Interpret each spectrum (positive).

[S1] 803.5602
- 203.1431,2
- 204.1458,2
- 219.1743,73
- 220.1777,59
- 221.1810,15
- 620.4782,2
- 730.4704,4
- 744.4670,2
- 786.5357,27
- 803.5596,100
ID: Tentatively Irganox 3114, CC(C)(C)c1cc(Cn2c(=O)n(Cc3cc(C(C)(C)C)c(O)c(C(C)(C)C)c3)c(=O)n(Cc3cc(C(C)(C)C)c(O)c(C(C)(C)C)c3)c2=O)cc(C(C)(C)C)c1O (C48H69N3O6, [M+NH4]+). The selected precursor is its M+2 isotope peak. Retention time: 5.6 min.

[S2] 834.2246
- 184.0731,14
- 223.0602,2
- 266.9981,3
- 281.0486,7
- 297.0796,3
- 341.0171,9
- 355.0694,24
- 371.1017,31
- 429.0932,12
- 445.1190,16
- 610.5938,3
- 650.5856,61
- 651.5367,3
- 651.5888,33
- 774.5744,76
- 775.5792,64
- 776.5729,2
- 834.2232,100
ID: Likely siloxane background ion. A better scan would help confirm this. Retention time: 7.3 min.

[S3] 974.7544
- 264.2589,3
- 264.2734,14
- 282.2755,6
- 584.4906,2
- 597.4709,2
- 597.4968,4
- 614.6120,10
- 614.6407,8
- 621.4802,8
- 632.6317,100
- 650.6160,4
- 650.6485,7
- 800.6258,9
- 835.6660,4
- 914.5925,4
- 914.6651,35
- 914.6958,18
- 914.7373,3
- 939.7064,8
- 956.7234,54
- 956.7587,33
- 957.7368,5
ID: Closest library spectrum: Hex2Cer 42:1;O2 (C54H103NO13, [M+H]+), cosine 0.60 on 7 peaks; too weak to name it. Retention time: 8.2 min.

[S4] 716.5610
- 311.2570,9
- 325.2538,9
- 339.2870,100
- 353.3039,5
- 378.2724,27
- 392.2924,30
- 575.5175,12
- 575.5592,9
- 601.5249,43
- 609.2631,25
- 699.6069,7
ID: Composition C40H79NO7P+; not identified further. Retention time: 7.5 min.

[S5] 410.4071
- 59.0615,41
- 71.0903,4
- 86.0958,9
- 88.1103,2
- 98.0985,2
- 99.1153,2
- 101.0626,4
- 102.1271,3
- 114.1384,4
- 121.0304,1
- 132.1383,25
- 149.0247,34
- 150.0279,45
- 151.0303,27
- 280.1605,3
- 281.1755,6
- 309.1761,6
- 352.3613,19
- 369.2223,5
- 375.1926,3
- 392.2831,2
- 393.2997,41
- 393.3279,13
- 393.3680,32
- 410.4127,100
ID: By mass alone: 132.1383 C7H18NO+, 102.1271 C6H16N+, 86.0958 C5H12N+. Retention time: 5.2 min.

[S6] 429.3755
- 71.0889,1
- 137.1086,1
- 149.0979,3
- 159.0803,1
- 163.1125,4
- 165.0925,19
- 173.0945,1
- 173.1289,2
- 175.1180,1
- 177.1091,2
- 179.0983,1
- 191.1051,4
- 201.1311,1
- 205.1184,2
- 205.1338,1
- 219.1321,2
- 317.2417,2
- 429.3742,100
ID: Composition C29H49O2+; not identified further. A better scan would help confirm this. Retention time: 8.0 min.

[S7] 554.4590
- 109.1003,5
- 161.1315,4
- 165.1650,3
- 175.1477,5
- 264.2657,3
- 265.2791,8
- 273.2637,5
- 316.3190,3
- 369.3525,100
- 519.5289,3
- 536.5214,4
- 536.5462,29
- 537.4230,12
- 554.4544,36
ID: Ranked ion formulas (unconfirmed): C36H60NO3+ (score 0.46, explains 43%). Retention time: 7.4 min.

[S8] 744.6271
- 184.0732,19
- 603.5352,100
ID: Ion formula probably C43H84NO8+. The selected precursor is its M+2 isotope peak. Retention time: 7.0 min.

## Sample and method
Run type: pooled QC
Title: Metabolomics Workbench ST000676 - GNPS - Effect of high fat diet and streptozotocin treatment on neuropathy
